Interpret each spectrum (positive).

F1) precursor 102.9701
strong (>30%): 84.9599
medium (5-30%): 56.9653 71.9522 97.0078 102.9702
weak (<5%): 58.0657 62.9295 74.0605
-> Reads as inorganic or metal-containing ion. It comes off at 0.2 min.

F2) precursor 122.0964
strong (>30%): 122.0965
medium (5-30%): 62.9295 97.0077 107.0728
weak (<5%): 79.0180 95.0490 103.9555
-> Tentative composition C8H12N+. It comes off at 0.1 min.

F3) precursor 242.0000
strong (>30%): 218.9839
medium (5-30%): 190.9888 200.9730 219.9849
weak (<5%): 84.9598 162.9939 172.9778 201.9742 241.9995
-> Reads as inorganic or metal-containing ion. It comes off at 0.2 min.

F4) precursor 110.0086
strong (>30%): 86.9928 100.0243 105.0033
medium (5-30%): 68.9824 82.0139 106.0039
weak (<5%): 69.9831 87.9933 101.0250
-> Likely magnesium adduct ion: MgC3H4NO2+. It comes off at 0.2 min.

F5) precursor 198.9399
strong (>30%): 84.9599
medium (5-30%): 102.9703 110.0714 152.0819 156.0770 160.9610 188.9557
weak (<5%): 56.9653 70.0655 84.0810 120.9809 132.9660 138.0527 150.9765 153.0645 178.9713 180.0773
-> Likely calcium adduct ion: CaCH3O9+. It comes off at 0.2 min.

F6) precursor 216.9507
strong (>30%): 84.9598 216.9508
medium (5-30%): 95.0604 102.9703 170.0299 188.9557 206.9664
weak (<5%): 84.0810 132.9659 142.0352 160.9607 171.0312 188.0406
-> Reads as inorganic or metal-containing ion. A better scan would help confirm this. It comes off at 0.2 min.

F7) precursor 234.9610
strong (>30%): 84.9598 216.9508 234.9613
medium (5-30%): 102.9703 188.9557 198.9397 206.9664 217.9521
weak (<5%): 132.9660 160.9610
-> Reads as inorganic or metal-containing ion. It comes off at 0.2 min.

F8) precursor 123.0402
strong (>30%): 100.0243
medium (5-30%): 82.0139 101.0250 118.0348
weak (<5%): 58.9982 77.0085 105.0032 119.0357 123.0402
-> Likely magnesium adduct ion: MgC4H7N2O+. It comes off at 0.2 min.

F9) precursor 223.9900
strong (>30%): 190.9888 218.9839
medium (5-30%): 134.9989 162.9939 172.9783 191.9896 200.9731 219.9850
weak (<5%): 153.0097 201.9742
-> Reads as metal adduct ion. It comes off at 0.2 min.

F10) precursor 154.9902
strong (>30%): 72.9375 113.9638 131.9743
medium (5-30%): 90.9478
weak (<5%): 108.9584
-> Reads as inorganic or metal-containing ion. It comes off at 0.1 min.

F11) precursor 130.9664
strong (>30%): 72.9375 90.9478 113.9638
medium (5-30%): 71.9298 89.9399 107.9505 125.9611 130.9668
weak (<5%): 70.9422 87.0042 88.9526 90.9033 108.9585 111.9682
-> Reads as inorganic or metal-containing ion. It comes off at 0.1 min.

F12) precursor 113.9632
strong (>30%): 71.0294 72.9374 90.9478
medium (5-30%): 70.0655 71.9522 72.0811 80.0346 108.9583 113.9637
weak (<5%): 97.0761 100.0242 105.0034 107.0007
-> Likely iron adduct ion: FeC2H4NO+. It comes off at 0.2 min.

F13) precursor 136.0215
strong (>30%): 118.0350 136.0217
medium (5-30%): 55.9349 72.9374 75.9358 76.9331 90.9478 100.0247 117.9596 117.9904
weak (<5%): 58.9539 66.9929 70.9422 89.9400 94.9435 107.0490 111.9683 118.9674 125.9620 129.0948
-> Reads as inorganic or metal-containing ion. It comes off at 0.2 min.

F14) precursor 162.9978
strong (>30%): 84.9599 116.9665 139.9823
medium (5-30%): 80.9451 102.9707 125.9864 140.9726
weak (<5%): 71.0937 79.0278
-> Reads as inorganic or metal-containing ion. It comes off at 0.1 min.

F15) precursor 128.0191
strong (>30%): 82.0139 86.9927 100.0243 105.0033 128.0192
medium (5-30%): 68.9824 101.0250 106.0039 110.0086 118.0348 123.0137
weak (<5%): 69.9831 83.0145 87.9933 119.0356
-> Likely magnesium adduct ion: MgC3H6NO3+. It comes off at 0.2 min.

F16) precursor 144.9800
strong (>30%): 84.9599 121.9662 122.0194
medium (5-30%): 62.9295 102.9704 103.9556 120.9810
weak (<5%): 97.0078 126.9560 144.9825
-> Reads as inorganic or metal-containing ion. It comes off at 0.1 min.

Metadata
Organism or sample type: Rattus norvegicus
MS platform: Q Exactive
Preparation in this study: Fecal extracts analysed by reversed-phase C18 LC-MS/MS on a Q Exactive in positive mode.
Treatment: control diet
Material: feces
Setting: chronic disruption of rhythms
Project: ONR Primary - Rat - fecal
Tags: ONR, Stool, metabolomics, sleep, GNPS
